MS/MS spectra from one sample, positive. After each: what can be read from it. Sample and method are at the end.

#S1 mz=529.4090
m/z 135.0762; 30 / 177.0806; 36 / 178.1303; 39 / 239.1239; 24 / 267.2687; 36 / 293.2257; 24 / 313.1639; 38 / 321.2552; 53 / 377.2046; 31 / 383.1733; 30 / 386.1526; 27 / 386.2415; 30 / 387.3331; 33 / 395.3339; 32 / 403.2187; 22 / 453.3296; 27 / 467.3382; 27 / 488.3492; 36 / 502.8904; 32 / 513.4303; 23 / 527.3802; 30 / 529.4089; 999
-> Ion formula probably C28H58NaO7+. This ion alone may not settle the call. Eluted at 470 s.

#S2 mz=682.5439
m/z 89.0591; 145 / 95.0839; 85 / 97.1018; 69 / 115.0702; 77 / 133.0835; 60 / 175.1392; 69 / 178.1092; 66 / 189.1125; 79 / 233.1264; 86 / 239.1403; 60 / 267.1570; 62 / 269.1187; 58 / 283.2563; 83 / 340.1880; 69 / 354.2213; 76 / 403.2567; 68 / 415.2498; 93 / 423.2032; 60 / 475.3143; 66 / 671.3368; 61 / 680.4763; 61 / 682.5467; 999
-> Ion formula probably C36H76NO10+. This ion alone may not settle the call. Eluted at 471 s.

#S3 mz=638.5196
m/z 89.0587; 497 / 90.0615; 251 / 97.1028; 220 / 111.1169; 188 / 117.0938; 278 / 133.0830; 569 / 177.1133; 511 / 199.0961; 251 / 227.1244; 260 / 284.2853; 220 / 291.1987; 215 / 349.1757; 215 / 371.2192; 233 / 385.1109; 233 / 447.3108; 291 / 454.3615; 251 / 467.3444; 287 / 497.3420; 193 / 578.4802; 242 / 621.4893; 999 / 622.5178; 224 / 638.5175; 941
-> Ion formula probably C34H72NO9+. Eluted at 473 s.

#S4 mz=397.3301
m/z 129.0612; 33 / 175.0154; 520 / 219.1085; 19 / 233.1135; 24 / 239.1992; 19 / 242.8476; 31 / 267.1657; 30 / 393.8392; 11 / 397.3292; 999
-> Ion formula probably C22H46NaO4+. This ion alone may not settle the call. Eluted at 473 s.

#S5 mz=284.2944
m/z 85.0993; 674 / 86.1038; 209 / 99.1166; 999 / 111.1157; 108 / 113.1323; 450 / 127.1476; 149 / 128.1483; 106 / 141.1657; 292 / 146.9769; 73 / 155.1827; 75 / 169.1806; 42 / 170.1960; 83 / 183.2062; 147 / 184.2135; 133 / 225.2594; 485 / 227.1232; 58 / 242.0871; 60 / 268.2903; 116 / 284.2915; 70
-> The ion is C18H38NO+. This scan alone may not settle the call. Eluted at 474 s.

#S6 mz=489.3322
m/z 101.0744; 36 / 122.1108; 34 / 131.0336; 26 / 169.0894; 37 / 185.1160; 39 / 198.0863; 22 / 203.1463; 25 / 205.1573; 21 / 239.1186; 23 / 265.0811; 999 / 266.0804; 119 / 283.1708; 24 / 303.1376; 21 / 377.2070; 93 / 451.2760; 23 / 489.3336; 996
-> Ion formula probably C31H46NaO3+. This ion alone may not settle the call. Eluted at 474 s.

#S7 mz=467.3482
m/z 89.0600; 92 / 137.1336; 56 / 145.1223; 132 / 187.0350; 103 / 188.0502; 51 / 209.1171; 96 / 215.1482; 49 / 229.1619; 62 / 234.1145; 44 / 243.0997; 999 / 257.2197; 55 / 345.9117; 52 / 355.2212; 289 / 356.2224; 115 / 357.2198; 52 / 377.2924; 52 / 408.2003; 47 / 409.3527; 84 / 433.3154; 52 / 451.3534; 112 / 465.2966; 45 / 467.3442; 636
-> Low-mass fragments fit 89.0600 C4H9O2+. Tentative formulas, best first: C26H47N2O5+ 0.28. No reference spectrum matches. Eluted at 474 s.

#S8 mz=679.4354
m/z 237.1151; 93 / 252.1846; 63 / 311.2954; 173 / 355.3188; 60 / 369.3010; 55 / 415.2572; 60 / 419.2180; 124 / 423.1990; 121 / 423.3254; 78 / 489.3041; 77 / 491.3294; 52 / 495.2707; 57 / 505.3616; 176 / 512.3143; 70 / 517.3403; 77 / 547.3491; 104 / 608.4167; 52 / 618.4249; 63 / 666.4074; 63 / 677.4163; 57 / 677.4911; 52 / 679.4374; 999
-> The ion is C36H64NaO10+. This scan alone may not settle the call. Eluted at 477 s.

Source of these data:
Species: Homo sapiens
Instrument: maXis
Preparation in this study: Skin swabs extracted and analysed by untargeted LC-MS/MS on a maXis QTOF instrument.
Clinical group: healthy
Material: skin swab
Project: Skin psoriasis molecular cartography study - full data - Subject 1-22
Tags: Skin, Psoriasis
Repository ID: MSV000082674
